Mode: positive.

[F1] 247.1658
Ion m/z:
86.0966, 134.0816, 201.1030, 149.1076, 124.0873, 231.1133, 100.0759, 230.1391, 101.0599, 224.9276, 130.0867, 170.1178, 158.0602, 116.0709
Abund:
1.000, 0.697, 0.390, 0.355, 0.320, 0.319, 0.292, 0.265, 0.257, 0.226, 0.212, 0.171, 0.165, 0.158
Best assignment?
Ion C11H23N2O4+, likely [M+H]+ of C11H22N2O4; structure open. Confidence 0.76. Observed at 61 s.
Peaks:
- 86.0966 C5H12N+
- 100.0759 C5H10NO+
- 101.0599 C5H9O2+
- 116.0709 C5H10NO2+
- 130.0867 C6H12NO2+
- 134.0816 C5H12NO3+
- 149.1076 C9H13N2+ (loss of C2H10O4)
- 170.1178 C9H16NO2+ (loss of C2H7NO2)
- 230.1391 C11H20NO4+ (loss of NH3)

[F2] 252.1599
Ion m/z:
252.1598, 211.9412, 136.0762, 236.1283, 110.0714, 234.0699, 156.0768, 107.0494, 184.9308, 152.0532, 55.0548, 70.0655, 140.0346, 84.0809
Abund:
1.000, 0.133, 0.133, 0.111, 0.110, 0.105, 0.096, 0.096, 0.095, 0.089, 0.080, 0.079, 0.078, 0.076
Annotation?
Low-mass fragments fit 140.0346 C6H6NO3+, 136.0762 C8H10NO+, 107.0494 C7H7O+, 84.0809 C5H10N+, 70.0655 C4H8N+, 55.0548 C4H7+. Observed at 80 s.

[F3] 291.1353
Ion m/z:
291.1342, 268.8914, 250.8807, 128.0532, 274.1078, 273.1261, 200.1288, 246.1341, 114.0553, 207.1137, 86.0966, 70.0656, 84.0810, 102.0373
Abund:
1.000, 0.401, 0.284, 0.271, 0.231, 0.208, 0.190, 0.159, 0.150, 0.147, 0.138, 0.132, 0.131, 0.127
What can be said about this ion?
Mass differences fit H2O to 273.1261. Low-mass fragments fit 114.0553 C5H8NO2+, 86.0966 C5H12N+, 84.0810 C5H10N+, 70.0656 C4H8N+. Observed at 82 s.

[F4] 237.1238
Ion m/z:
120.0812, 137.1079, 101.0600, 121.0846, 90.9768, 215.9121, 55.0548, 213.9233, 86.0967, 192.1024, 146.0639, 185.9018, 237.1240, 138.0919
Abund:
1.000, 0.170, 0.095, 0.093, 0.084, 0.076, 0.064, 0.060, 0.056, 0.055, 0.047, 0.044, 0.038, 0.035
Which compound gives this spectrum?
Ion C12H17N2O3+, likely [M+H]+ of C12H16N2O3; structure open. Confidence 0.89. Observed at 92 s.
Peaks:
- 55.0548 C4H7+
- 86.0967 C5H12N+
- 101.0600 C5H9O2+
- 120.0812 C8H10N+
- 137.1079 C8H13N2+
- 192.1024 C11H14NO2+ (loss of CH3NO)
- 237.1240 C12H17N2O3+ (precursor)

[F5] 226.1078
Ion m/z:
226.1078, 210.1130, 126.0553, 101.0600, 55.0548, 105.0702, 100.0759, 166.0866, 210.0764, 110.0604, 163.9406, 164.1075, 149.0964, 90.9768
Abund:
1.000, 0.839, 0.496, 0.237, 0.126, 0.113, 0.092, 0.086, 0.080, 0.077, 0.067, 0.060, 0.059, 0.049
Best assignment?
Ion C11H16NO4+, likely [M+H]+ of C11H15NO4; structure open. Confidence 0.74. Observed at 98 s.
Peaks:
- 55.0548 C4H7+
- 100.0759 C5H10NO+
- 101.0600 C5H9O2+
- 105.0702 C8H9+
- 110.0604 C6H8NO+
- 126.0553 C6H8NO2+
- 149.0964 C10H13O+ (loss of CH3NO3)
- 164.1075 C10H14NO+ (loss of CH2O3)
- 166.0866 C9H12NO2+ (loss of C2H4O2)
- 210.0764 C10H12NO4+ (loss of CH4)
- 226.1078 C11H16NO4+ (precursor)

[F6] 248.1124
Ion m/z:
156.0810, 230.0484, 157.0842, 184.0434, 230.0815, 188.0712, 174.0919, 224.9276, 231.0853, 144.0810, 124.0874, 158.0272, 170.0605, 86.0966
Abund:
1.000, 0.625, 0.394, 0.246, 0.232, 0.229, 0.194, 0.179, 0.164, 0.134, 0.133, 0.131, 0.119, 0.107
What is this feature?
Mass differences fit NH3 to 231.0853. Low-mass fragments fit 156.0810 C11H10N+, 144.0810 C10H10N+, 124.0874 C6H10N3+, 86.0966 C5H12N+. Observed at 106 s.

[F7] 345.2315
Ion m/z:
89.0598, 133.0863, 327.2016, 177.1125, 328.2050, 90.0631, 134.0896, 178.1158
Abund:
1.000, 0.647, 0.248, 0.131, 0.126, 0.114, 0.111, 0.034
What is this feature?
Likely heptaethylene glycol, OCCOCCOCCOCCOCCOCCOCCO (C14H30O8, [M+NH4]+). Class: Organooxygen compounds. What was isolated is the M+1 isotope of that ion. Confidence 0.89. Observed at 134 s.

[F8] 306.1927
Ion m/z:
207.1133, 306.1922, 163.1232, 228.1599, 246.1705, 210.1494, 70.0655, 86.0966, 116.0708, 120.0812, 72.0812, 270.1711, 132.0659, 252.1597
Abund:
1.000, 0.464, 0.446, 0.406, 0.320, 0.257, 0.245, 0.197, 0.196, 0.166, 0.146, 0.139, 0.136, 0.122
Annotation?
Mass differences fit 2 H2O to 270.1711. Low-mass fragments fit 163.1232 C10H15N2+, 132.0659 C5H10NO3+, 120.0812 C8H10N+, 116.0708 C5H10NO2+, 86.0966 C5H12N+, 72.0812 C4H10N+, 70.0655 C4H8N+. Observed at 138 s.

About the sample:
Species: Homo sapiens
Mass spectrometer: Q Exactive
Study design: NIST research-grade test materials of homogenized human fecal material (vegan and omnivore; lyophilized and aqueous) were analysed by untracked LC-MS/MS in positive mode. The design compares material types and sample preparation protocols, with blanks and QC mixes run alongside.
Treatment: vegan diet
Material: feces
Extract: methanol-water (1:1)
Material form: aqueous
Method: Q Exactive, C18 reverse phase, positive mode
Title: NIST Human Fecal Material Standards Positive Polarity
